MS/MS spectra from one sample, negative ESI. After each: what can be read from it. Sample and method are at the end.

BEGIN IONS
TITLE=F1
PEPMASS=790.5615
59.0135 4 C2H3O2-
71.0136 3 C3H3O2-
89.0244 6 C3H5O3-
101.0245 3 C4H5O3-
113.0245 2 C5H5O3-
119.0350 4 C4H7O4-
179.0564 2 C6H11O6-
574.5207 4 C37H68NO3-
592.5316 2 C37H70NO4-
754.5854 27 C43H80NO9- (loss of HCl)
790.5612 100 precursor
END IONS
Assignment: Likely the lipid HexCer 37:2;O3 (C43H81NO9, [M+Cl]-). Confidence 0.79.

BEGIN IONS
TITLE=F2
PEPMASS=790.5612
59.0135 4 C2H3O2-
71.0136 3 C3H3O2-
89.0243 6 C3H5O3-
101.0244 3 C4H5O3-
113.0245 2 C5H5O3-
119.0348 4 C4H7O4-
179.0556 3 C6H11O6-
253.2547 1 C17H33O-
574.5203 4 C37H68NO3-
592.5310 2 C37H70NO4-
752.5692 2
754.5846 26 C43H80NO9- (loss of HCl)
790.5602 100 precursor
END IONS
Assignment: Likely the lipid HexCer 37:2;O3 (C43H81NO9, [M+Cl]-). Confidence 0.79.

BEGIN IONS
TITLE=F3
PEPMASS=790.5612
59.0136 4 C2H3O2-
71.0137 4 C3H3O2-
89.0244 7 C3H5O3-
101.0244 3 C4H5O3-
119.0349 4 C4H7O4-
179.0561 3 C6H11O6-
574.5203 5 C37H68NO3-
754.5847 28 C43H80NO9- (loss of HCl)
790.5612 100 precursor
END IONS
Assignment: Likely the lipid HexCer 37:2;O3 (C43H81NO9, [M+Cl]-). Confidence 0.79.

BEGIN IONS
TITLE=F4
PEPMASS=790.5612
59.0135 4 C2H3O2-
71.0136 4 C3H3O2-
89.0244 6 C3H5O3-
101.0244 4 C4H5O3-
574.5215 5 C37H68NO3-
754.5845 27 C43H80NO9- (loss of HCl)
790.5606 100 precursor
END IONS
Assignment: Likely the lipid HexCer 37:2;O3 (C43H81NO9, [M+Cl]-). Confidence 0.79.

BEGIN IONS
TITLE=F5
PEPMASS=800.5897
754.5838 40 C43H80NO9- (loss of CH2O2)
755.5871 19
756.5900 5
800.5897 100 precursor
END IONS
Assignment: Best ion formula, uncertain: C44H82NO11-. Confidence 0.83.

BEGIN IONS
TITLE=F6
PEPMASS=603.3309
152.9960 71 C3H6O5P-
227.1808 41 C17H23-
243.1756 31 C17H23O-
245.1913 100 C17H25O-
255.2331 40 C16H31O2-
279.2332 40 C18H31O2-
END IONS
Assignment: Best ion formula, uncertain: C30H52O10P-.

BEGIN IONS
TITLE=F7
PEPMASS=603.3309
78.9591 100 O3P-
152.9960 35 C3H6O5P-
245.1913 39 C17H25O-
279.2332 21 C18H31O2-
END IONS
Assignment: Best ion formula, uncertain: C30H52O10P-.

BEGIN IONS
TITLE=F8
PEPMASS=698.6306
70.0296 2 C3H4NO-
74.0246 5 C2H4NO2-
75.0086 13 C2H3O3-
100.0404 5 C4H6NO2-
118.0510 15 C4H8NO3-
130.0510 11 C5H8NO3-
255.2332 2 C16H31O2-
267.2330 5 C17H31O2-
374.2915 43 C20H40NO5-
698.6312 100 precursor
END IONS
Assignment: Best ion formula, uncertain: C42H84NO6-. Class: Sphingolipids. Confidence 0.86.

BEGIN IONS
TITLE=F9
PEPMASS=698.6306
75.0087 14 C2H3O3-
118.0511 14 C4H8NO3-
130.0511 10 C5H8NO3-
374.2912 41 C20H40NO5-
698.6310 100 precursor
END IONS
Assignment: Tentatively the lipid Cer 42:0;O5 (C42H85NO6, [M-H]-). Confidence 0.57.

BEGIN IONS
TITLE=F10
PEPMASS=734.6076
75.0086 16 C2H3O3-
118.0510 18 C4H8NO3-
130.0510 16 C5H8NO3-
374.2912 31 C20H40NO5-
698.6311 100 C42H84NO6- (loss of HCl)
734.6085 99 precursor
END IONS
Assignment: Likely the lipid Cer 42:0;O5 (C42H85NO6, [M+Cl]-). Confidence 0.72.

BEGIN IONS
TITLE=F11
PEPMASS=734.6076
75.0085 14 C2H3O3-
118.0509 17 C4H8NO3-
374.2913 31 C20H40NO5-
698.6309 100 C42H84NO6- (loss of HCl)
734.6086 94 precursor
END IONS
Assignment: Likely the lipid Cer 42:0;O5 (C42H85NO6, [M+Cl]-). Confidence 0.72.

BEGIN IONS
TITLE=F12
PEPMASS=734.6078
75.0086 13 C2H3O3-
118.0512 16 C4H8NO3-
130.0512 12 C5H8NO3-
374.2917 26 C20H40NO5-
698.6313 96 C42H84NO6- (loss of HCl)
734.6086 100 precursor
END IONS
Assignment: Likely the lipid Cer 42:0;O5 (C42H85NO6, [M+Cl]-). Confidence 0.72.

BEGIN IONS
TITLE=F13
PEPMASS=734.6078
75.0086 16 C2H3O3-
118.0511 19 C4H8NO3-
130.0512 13 C5H8NO3-
374.2916 29 C20H40NO5-
698.6313 92 C42H84NO6- (loss of HCl)
734.6086 100 precursor
END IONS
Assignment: Likely the lipid Cer 42:0;O5 (C42H85NO6, [M+Cl]-). Confidence 0.72.

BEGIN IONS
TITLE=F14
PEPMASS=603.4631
152.9959 48
245.1911 36 C17H25O-
255.2333 30 C16H31O2-
279.2329 39 C18H31O2-
603.4648 100 precursor
END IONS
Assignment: Best ion formula, uncertain: C37H63O6-. Confidence 0.52.

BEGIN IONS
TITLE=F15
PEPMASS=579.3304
78.9589 100 O3P-
152.9960 32 C3H6O5P-
255.2332 33 C16H31O2-
391.2258 7 C19H36O6P-
409.2355 7 C19H38O7P-
579.3311 11 precursor
END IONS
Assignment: Likely the lipid PA 25:1;O2 (C28H53O10P, [M-H]-). Confidence 0.87.

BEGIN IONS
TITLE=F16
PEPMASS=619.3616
78.9590 100 O3P-
152.9959 38 C3H6O5P-
255.2330 42 C16H31O2-
391.2259 12 C19H36O6P-
END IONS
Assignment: Tentatively the lipid PA 28:2;O2 (C31H57O10P, [M-H]-). Confidence 0.67.

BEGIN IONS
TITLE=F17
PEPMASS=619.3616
78.9589 100 O3P-
152.9958 40 C3H6O5P-
255.2330 42 C16H31O2-
391.2257 14 C19H36O6P-
END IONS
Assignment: Tentatively the lipid PA 28:2;O2 (C31H57O10P, [M-H]-). Confidence 0.66.

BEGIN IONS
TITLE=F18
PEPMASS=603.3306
78.9589 100 O3P-
152.9959 39 C3H6O5P-
227.1808 12 C17H23-
245.1912 35 C17H25O-
255.2332 20 C16H31O2-
279.2328 20 C18H31O2-
391.2260 11 C19H36O6P-
END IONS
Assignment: Best ion formula, uncertain: C30H52O10P-.

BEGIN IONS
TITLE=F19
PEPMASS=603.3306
78.9589 100 O3P-
152.9960 38 C3H6O5P-
255.2330 21 C16H31O2-
279.2328 19 C18H31O2-
391.2254 12 C19H36O6P-
END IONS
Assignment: Best ion formula, uncertain: C30H52O10P-.
